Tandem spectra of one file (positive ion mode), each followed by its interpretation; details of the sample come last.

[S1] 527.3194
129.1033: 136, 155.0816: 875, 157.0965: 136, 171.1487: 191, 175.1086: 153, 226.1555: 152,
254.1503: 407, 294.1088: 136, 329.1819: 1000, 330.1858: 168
Fragment formulas: 329.1819 C14H25N4O5+, 254.1503 C12H20N3O3+, 171.1487 C9H19N2O+, 155.0816 C7H11N2O2+. C24H43N6O7+; most likely C24H42N6O7 as [M+H]+. No structure assigned. RT 3.0 min.

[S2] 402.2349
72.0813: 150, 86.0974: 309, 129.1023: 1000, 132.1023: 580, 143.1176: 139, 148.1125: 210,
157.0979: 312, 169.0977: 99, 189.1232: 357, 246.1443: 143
Main product ions: 189.1232 C8H17N2O3+, 157.0979 C7H13N2O2+, 148.1125 C10H14N+, 132.1023 C6H14NO2+, 129.1023 C6H13N2O+, 86.0974 C5H12N+. C17H32N5O6+; most likely C17H31N5O6 as [M+H]+. No structure assigned. RT 3.0 min.
Chance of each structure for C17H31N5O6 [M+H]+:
CC(C)CC(NC(=O)CNC(=O)CNC(=O)C(NC(=O)CN)C(C)C)C(=O)O (in silico) 0.19
something else 0.81

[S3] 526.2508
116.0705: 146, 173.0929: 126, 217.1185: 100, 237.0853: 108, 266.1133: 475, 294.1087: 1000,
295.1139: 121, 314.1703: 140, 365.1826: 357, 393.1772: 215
Fragments with one fitting formula: 116.0705 C5H10NO2+. RT 3.0 min.

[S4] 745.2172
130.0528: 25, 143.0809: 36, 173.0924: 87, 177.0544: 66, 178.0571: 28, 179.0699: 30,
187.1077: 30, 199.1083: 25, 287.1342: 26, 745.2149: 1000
Fragments with one fitting formula: 173.0924 C7H13N2O3+. RT 3.1 min.

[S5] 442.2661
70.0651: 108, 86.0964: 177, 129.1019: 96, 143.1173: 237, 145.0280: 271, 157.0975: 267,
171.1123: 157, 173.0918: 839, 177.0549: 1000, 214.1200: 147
C20H36N5O6+; most likely C20H35N5O6 as [M+H]+. No structure assigned. This scan alone may not settle the call. RT 3.1 min.

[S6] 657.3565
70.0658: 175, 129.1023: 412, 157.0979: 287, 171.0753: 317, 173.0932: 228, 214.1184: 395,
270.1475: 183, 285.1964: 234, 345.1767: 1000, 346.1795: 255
Fragment formulas: 285.1964 C18H25N2O+, 214.1184 C9H16N3O3+, 157.0979 C7H13N2O2+, 129.1023 C6H13N2O+. Tentative composition C28H49N8O10+. RT 3.2 min.

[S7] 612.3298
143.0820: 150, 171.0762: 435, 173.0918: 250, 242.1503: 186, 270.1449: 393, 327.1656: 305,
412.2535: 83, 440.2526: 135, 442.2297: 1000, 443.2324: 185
Fragments with one fitting formula: 173.0918 C7H13N2O3+, 171.0762 C7H11N2O3+, 143.0820 C6H11N2O2+. RT 3.2 min.

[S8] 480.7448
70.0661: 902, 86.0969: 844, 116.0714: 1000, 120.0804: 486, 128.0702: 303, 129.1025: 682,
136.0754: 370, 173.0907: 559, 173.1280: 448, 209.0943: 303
Fragments with one fitting formula: 129.1025 C6H13N2O+, 116.0714 C5H10NO2+, 86.0969 C5H12N+. RT 3.2 min.

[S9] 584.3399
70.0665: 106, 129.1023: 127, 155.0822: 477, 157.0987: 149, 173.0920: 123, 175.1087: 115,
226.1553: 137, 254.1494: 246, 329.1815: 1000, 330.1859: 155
Fragment formulas: 329.1815 C14H25N4O5+, 254.1494 C12H20N3O3+, 155.0822 C7H11N2O2+. C26H46N7O8+; most likely C26H45N7O8 as [M+H]+. No structure assigned. Likely class: Polypeptides. RT 3.2 min.
Chance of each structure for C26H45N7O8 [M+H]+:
CC(C)C(NC(=O)CNC(=O)C1CCCN1C(=O)C(NC(=O)C(NC(=O)CN)C(C)C)C(C)C)C(=O)NCC(=O)O (in silico) 0.15
something else 0.85

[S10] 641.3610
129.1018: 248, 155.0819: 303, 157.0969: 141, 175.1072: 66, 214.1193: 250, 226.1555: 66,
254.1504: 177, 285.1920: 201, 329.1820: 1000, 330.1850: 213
Main product ions: 285.1920 C13H25N4O3+, 254.1504 C12H20N3O3+, 214.1193 C9H16N3O3+, 157.0969 C7H13N2O2+, 155.0819 C7H11N2O2+, 129.1018 C6H13N2O+. [M+H]+ of C28H48N8O9; a weak lead is CC(C)C(NC(=O)CN)C(=O)NCC(=O)NC(C(=O)N1CCCC1C(=O)NCC(=O)NC(C(=O)NCC(=O)O)C(C)C)C(C)C or something close to it. Likely class: Polypeptides. RT 3.3 min.
Chance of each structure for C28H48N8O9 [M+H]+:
CC(C)C(NC(=O)CN)C(=O)NCC(=O)NC(C(=O)N1CCCC1C(=O)NCC(=O)NC(C(=O)NCC(=O)O)C(C)C)C(C)C 0.60
something else 0.40

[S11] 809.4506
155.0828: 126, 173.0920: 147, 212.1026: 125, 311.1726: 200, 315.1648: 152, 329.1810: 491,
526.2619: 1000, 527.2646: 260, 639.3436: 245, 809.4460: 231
Fragments with one fitting formula: 173.0920 C7H13N2O3+. RT 3.3 min.

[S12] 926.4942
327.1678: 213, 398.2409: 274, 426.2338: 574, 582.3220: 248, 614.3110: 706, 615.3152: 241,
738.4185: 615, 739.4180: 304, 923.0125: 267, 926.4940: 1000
No annotation. RT 3.3 min.

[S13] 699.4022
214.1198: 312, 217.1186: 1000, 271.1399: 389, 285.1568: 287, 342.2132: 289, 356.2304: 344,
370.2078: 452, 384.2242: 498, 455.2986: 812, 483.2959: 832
No confident match or formula. RT 3.3 min.

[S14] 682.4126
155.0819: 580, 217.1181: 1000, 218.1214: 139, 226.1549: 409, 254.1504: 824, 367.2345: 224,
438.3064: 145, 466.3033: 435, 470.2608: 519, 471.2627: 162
Peaks explained: 254.1504 C12H20N3O3+, 217.1181 C9H17N2O4+, 155.0819 C7H11N2O2+. Tentative composition C32H56N7O9+. RT 3.4 min.

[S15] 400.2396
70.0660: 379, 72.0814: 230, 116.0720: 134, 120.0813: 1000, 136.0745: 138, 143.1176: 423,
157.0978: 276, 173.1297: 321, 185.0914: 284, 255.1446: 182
Fragments with one fitting formula: 157.0978 C7H13N2O2+, 120.0813 C8H10N+, 72.0814 C4H10N+. RT 3.4 min.

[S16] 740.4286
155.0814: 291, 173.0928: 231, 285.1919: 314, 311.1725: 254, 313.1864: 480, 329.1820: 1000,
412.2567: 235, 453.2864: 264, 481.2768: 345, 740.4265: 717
Fragments with one fitting formula: 155.0814 C7H11N2O2+. RT 3.5 min.

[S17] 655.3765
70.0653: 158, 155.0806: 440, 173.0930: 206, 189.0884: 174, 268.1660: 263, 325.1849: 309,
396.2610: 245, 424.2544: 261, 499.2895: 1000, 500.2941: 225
Fragments with one fitting formula: 70.0653 C4H8N+. RT 3.5 min.

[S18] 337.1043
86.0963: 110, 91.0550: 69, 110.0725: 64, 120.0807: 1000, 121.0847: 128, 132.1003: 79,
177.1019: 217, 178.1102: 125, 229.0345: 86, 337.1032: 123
Fragments with one fitting formula: 120.0807 C8H10N+, 91.0550 C7H7+, 86.0963 C5H12N+. RT 3.5 min.

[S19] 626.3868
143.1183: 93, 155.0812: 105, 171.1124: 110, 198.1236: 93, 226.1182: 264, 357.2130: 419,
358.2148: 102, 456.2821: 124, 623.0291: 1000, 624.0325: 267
Fragments with one fitting formula: 143.1183 C7H15N2O+. RT 3.6 min.

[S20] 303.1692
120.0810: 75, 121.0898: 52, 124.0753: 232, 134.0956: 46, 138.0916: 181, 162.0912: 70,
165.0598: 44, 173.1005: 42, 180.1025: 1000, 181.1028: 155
Peaks explained: 180.1025 C10H14NO2+, 162.0912 C10H12NO+, 138.0916 C8H12NO+, 134.0956 C9H12N+, 124.0753 C7H10NO+, 120.0810 C8H10N+. Tentative composition C17H23N2O3+. RT 3.6 min.

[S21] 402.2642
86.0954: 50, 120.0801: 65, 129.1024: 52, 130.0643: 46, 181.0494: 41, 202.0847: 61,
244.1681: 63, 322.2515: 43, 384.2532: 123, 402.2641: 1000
Neutral losses: H2O to 384.2532. Peaks explained: 384.2532 C24H34NO3+, 181.0494 C9H9O4+, 130.0643 C9H8N+, 120.0801 C8H10N+. Tentative composition C24H36NO4+. RT 3.7 min.
Chance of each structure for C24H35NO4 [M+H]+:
Aspochalasin M, CC1=CC2C=C(C)C(C)C3C(CC(C)C)NC(=O)C23C(=O)CCC(O)C(=O)CC1 0.13
Aspochalasin J, CC1=CC2C=C(C)C(C)C3C(CC(C)C)NC(=O)C23OC(=O)C=CC(O)CCC1 0.09
Aspochalasin D, CC1=CC2C=C(C)C(C)C3C(CC(C)C)N=C(O)C23C(=O)C=CC(O)C(O)CC1 0.07
something else 0.71

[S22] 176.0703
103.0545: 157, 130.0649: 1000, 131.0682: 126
Neutral losses: CH2O2 to 130.0649. Fragments: 130.0649 C9H8N+, 103.0545 C8H7+. Likely Indole-3-acetic acid, O=C(O)Cc1c[nH]c2ccccc12 (C10H9NO2, [M+H]+). Likely class: Indoles and derivatives. RT 3.7 min.
Chance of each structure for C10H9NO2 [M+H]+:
Indole-3-acetic acid, O=C(O)Cc1c[nH]c2ccccc12 0.71
something else 0.29

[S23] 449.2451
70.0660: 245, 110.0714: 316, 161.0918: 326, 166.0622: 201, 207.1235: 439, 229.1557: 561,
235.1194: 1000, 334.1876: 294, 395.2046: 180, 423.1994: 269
Reads as magnesium adduct ion (MgC17H37N4O8+). RT 3.7 min.

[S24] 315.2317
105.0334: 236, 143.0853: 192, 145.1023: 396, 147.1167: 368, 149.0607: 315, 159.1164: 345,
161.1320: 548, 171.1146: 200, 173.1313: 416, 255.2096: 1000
Neutral losses: C2H4O2 to 255.2096. Fragments: 161.1320 C12H17+, 159.1164 C12H15+, 147.1167 C11H15+, 145.1023 C11H13+. Composition C21H31O2+; not identified further. Likely class: Steroids and steroid derivatives. RT 3.8 min.
Chance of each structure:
17alpha-hydroxypregnenolone, CC(=O)C1(O)CCC2C3CC=C4CC(O)CCC4(C)C3CCC21C as [M+H-H2O]+ 0.30
5beta-pregn-11-ene-3,20-dione, CC(=O)C1CCC2C3CCC4CC(=O)CCC4(C)C3C=CC12C as [M+H]+ 0.10
something else 0.60

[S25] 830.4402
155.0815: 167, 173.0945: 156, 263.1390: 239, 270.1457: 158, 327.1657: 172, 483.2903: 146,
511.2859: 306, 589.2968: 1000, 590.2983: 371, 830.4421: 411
Fragments with one fitting formula: 155.0815 C7H11N2O2+. RT 3.9 min.

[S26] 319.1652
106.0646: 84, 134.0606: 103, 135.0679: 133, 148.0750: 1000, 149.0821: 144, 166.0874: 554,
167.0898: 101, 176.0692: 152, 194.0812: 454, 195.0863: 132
Tentative composition C17H23N2O4+. This scan alone may not settle the call. RT 4.0 min.

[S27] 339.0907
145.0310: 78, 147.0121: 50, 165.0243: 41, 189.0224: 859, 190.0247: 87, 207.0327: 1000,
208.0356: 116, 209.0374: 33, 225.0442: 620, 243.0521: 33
Reads as siloxane background ion. RT 4.1 min.

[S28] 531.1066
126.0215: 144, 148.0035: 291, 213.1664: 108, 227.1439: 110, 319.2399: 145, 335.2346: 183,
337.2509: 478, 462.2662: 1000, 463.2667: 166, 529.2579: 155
Composition C30H20NaO8+; not identified further. This scan alone may not settle the call. Some main peaks are unassigned, so the spectrum may be mixed. RT 4.1 min.

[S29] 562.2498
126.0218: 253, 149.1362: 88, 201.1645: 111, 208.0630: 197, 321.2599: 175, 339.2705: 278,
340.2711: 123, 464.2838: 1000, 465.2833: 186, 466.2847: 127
Assigned ions: 464.2838 C26H42NO4S+, 126.0218 C2H8NO3S+. [M+H-H2O]+ of C26H45NO9S2; a weak lead is taurodeoxycholic acid 3-sulfate, CC(CCC(=O)NCCS(=O)(=O)O)C1CCC2C3CCC4CC(OS(=O)(=O)O)CCC4(C)C3CC(O)C12C or something close to it. Likely class: Steroids and steroid derivatives. RT 4.2 min.
Chance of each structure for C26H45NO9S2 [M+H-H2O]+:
taurodeoxycholic acid 3-sulfate, CC(CCC(=O)NCCS(=O)(=O)O)C1CCC2C3CCC4CC(OS(=O)(=O)O)CCC4(C)C3CC(O)C12C 0.17
Taurochenodeoxycholic acid 3-sulfate, CC(CCC(=O)NCCS(=O)(=O)O)C1CCC2C3C(O)CC4CC(OS(=O)(=O)O)CCC4(C)C3CCC12C 0.05
something else 0.78

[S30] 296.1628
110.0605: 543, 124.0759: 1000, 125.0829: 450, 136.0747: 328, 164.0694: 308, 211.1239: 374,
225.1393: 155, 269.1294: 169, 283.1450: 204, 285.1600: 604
Fragments with one fitting formula: 124.0759 C7H10NO+, 110.0605 C6H8NO+. RT 4.3 min.

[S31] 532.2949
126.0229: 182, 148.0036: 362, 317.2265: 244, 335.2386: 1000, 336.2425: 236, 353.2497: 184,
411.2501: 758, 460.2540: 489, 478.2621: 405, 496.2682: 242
Neutral losses: 3 H2O to 478.2621. Peaks explained: 478.2621 C26H40NO5S+, 460.2540 C26H38NO4S+, 335.2386 C24H31O+, 317.2265 C24H29+. Tentative composition C26H46NO8S+. RT 4.3 min.

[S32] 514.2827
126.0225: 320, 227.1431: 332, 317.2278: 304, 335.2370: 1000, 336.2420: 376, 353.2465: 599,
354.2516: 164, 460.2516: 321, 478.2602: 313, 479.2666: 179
Neutral losses: 3 H2O to 460.2516. Main product ions: 353.2465 C24H33O2+, 335.2370 C24H31O+. [M+H]+ of C26H43NO7S; best candidate, uncertain: 7-oxo-taurodeoxycholate, CC(CCC(=O)NCCS(=O)(=O)O)C1CCC2C3C(=O)CC4CC(O)CCC4(C)C3CC(O)C12C. Likely class: Steroids and steroid derivatives. RT 4.4 min.
Chance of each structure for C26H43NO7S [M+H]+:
7-oxo-taurodeoxycholate, CC(CCC(=O)NCCS(=O)(=O)O)C1CCC2C3C(=O)CC4CC(O)CCC4(C)C3CC(O)C12C 0.69
something else 0.31

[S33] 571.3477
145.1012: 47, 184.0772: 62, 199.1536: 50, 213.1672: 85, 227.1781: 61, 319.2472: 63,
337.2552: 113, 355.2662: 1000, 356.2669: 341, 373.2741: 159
Composition C30H51O10+; not identified further. RT 4.4 min.

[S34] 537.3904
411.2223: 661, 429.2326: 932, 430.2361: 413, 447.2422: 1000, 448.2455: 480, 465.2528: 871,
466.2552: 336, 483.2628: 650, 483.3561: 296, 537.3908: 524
C30H53N2O6+; most likely C30H52N2O6 as [M+H]+. No structure assigned. Some main peaks are unassigned, so the spectrum may be mixed. RT 4.5 min.

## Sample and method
Sample origin: Acinonyx jubatus
MS platform: maXis
Material: feces
Health: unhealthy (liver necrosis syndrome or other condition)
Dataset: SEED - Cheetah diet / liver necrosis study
